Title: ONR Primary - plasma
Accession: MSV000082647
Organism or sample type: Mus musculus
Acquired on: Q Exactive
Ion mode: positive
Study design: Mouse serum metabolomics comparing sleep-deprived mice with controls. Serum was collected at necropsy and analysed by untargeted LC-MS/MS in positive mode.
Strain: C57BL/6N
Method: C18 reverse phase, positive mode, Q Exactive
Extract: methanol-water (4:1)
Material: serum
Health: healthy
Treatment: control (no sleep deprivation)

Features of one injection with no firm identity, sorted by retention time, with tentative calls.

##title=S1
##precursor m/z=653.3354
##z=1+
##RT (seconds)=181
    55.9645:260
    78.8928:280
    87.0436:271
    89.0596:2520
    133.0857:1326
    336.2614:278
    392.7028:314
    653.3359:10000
Likely formula C28H54O15 ([M+Na]+, ion C28H54NaO15+). This ion alone may not settle the call.
Peaks:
- m/z 653.3359 precursor
- m/z 133.0857 C6H13O3+
- m/z 89.0596 C4H9O2+
- m/z 87.0436 C4H7O2+

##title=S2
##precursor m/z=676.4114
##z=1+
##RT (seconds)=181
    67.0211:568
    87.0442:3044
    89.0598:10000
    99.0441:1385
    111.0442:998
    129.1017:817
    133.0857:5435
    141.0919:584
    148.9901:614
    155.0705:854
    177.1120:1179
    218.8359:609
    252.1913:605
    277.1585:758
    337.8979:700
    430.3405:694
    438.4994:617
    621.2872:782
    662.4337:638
Tentative composition C30H62NO15+.
Chance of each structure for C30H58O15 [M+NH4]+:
- CCOCCOCCOCCOCCOCCOC1COC2C(OCCOCCOCCOCCOCCOCCO)COC12 (in silico), p=0.12
- something else, p=0.88
Peaks:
- m/z 277.1585 C20H21O+
- m/z 177.1120 C8H17O4+
- m/z 155.0705 C8H11O3+
- m/z 141.0919 C8H13O2+
- m/z 133.0857 C6H13O3+
- m/z 111.0442 C6H7O2+
- m/z 99.0441 C5H7O2+
- m/z 89.0598 C4H9O2+
- m/z 87.0442 C4H7O2+

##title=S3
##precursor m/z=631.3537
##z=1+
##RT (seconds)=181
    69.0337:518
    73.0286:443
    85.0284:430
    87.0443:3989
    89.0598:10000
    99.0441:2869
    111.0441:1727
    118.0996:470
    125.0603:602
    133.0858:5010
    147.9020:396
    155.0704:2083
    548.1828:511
Likely formula C28H54O15 ([M+H]+, ion C28H55O15+).
Chance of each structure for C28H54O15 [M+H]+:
- OCCOCCOCCOCCOCCOCCOC1COC2C(OCCOCCOCCOCCOCCO)COC12 (in silico), p=0.17
- something else, p=0.83
Peaks:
- m/z 155.0704 C8H11O3+
- m/z 133.0858 C6H13O3+
- m/z 125.0603 C7H9O2+
- m/z 111.0441 C6H7O2+
- m/z 99.0441 C5H7O2+
- m/z 89.0598 C4H9O2+
- m/z 87.0443 C4H7O2+
- m/z 85.0284 C4H5O2+
- m/z 73.0286 C3H5O2+
- m/z 69.0337 C4H5O+

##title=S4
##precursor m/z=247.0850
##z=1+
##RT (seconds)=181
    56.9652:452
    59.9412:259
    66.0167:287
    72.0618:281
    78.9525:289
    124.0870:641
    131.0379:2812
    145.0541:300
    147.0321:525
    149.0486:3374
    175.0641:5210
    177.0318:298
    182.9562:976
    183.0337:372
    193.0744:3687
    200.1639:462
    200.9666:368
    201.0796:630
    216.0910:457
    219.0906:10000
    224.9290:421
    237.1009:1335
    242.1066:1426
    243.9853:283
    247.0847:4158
Reads as calcium adduct ion (CaC9H19O5+).

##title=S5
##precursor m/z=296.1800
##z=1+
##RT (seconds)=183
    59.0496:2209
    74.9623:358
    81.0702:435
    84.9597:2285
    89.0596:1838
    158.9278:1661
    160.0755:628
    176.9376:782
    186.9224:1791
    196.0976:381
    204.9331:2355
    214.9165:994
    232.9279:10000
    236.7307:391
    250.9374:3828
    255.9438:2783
Reads as inorganic or metal-containing ion.

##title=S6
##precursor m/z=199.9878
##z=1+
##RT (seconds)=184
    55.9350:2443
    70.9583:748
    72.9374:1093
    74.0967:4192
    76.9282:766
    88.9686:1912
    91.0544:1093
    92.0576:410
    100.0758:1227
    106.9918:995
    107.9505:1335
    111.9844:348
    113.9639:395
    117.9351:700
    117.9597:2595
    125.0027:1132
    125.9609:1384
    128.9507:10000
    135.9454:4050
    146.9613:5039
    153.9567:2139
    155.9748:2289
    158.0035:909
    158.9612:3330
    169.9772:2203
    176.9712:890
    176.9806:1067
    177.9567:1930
Reads as inorganic or metal-containing ion.

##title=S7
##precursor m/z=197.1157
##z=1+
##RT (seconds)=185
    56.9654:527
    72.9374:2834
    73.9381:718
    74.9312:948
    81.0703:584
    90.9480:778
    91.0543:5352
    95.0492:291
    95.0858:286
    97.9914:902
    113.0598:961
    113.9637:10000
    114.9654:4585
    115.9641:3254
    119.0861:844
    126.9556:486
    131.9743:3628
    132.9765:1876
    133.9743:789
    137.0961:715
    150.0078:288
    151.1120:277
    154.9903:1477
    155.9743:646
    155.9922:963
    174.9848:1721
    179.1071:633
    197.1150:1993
Low-mass fragments fit 137.0961 C9H13O+, 113.0598 C6H9O2+, 91.0543 C7H7+, 81.0703 C6H9+.

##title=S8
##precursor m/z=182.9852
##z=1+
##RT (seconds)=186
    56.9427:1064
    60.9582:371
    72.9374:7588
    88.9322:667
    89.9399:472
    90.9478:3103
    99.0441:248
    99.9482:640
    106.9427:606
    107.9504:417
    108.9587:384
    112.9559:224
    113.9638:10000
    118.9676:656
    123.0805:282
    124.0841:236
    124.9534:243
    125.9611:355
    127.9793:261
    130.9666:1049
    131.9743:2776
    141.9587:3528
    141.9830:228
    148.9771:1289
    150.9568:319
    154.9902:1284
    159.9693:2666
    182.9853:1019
Reads as inorganic or metal-containing ion.

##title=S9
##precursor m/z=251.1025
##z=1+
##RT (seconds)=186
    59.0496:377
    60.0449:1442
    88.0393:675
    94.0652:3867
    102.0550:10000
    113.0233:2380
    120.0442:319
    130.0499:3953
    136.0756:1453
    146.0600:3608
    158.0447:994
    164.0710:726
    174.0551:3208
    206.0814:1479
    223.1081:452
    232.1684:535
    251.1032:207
Tentatively methyl 4-(2-aminophenyl)-2-formamido-4-oxobutanoate, COC(=O)C(CC(=O)c1ccccc1N)NC=O or a related isomer (C12H14N2O4, [M+H]+). Likely class: Carboxylic acids and derivatives.
Chance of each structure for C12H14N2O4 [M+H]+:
- methyl 4-(2-aminophenyl)-2-formamido-4-oxobutanoate, COC(=O)C(CC(=O)c1ccccc1N)NC=O, p=0.34
- something else, p=0.66
Peaks:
- m/z 251.1032 precursor
- m/z 223.1081 C11H15N2O3+ (loss of CO)
- m/z 206.0814 C11H12NO3+ (loss of CH3NO)
- m/z 174.0551 C10H8NO2+ (loss of C2H7NO2)
- m/z 164.0710 C9H10NO2+ (loss of C3H5NO2)
- m/z 158.0447 C6H8NO4+ (loss of C6H7N)
- m/z 146.0600 C9H8NO+
- m/z 136.0756 C8H10NO+
- m/z 130.0499 C5H8NO3+
- m/z 113.0233 C5H5O3+
- m/z 102.0550 C4H8NO2+
- m/z 94.0652 C6H8N+
- m/z 88.0393 C3H6NO2+
- m/z 60.0449 C2H6NO+

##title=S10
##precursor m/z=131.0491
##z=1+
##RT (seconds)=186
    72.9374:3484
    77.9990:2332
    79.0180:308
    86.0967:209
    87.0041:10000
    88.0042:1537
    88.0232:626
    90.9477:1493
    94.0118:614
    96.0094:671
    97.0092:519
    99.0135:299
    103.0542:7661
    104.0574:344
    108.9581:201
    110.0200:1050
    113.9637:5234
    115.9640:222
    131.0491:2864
Composition C9H7O+; not identified further. Much of the strong signal is not assigned to this ion.

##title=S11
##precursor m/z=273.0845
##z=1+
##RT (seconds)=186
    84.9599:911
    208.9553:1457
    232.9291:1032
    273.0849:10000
Tentative composition C12H14N2NaO4+. This ion alone may not settle the call.

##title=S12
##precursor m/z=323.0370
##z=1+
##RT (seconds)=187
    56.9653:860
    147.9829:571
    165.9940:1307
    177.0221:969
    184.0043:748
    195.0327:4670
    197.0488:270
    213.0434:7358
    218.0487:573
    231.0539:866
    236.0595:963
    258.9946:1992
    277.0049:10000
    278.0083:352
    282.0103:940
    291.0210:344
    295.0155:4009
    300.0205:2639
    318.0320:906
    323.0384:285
Reads as calcium adduct ion (CaC12H15N2O4S+).

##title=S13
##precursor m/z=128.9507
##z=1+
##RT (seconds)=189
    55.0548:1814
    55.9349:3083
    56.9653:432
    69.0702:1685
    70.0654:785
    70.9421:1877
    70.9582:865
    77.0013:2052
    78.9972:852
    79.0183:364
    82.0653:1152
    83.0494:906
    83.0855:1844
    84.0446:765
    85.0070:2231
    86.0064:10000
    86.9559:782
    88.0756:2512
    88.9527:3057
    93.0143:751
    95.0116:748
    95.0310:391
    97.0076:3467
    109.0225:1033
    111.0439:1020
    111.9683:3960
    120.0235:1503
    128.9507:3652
Tentative composition C2H3Cl2O2+. The call may need more than this one scan. Much of the strong signal is not assigned to this ion.

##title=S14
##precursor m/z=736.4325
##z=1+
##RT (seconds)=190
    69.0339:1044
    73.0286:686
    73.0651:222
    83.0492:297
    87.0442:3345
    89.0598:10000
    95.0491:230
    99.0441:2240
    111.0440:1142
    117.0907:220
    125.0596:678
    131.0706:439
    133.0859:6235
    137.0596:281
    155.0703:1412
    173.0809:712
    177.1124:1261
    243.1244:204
Likely formula C32H62O17 ([M+NH4]+, ion C32H66NO17+).
Chance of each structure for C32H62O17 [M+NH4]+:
- OCCOCCOCCOCCOCCOCCOCCOC1COC2C(OCCOCCOCCOCCOCCOCCO)COC12 (in silico), p=0.12
- something else, p=0.88
Peaks:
- m/z 177.1124 C8H17O4+
- m/z 173.0809 C8H13O4+
- m/z 155.0703 C8H11O3+
- m/z 133.0859 C6H13O3+
- m/z 131.0706 C6H11O3+
- m/z 125.0596 C7H9O2+
- m/z 111.0440 C6H7O2+
- m/z 99.0441 C5H7O2+
- m/z 89.0598 C4H9O2+
- m/z 87.0442 C4H7O2+
- m/z 73.0286 C3H5O2+
- m/z 69.0339 C4H5O+

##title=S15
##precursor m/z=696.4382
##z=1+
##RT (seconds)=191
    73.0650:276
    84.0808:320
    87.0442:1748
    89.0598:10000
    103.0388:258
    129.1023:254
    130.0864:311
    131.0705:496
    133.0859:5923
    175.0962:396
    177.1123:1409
Likely HO-PEG15-OH, OCCOCCOCCOCCOCCOCCOCCOCCOCCOCCOCCOCCOCCOCCOCCO (C30H62O16, [M+NH4]+). Likely class: Organooxygen compounds.
Chance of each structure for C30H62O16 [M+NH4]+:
- HO-PEG15-OH, OCCOCCOCCOCCOCCOCCOCCOCCOCCOCCOCCOCCOCCOCCOCCO, p=0.89
- something else, p=0.11
Peaks:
- m/z 177.1123 C8H17O4+ (*CCOCCOCCOCCO)
- m/z 133.0859 C6H13O3+ (*CCOCCOCCO)
- m/z 131.0705 C6H11O3+
- m/z 89.0598 C4H9O2+ (*CCOCCO)
- m/z 87.0442 C4H7O2+
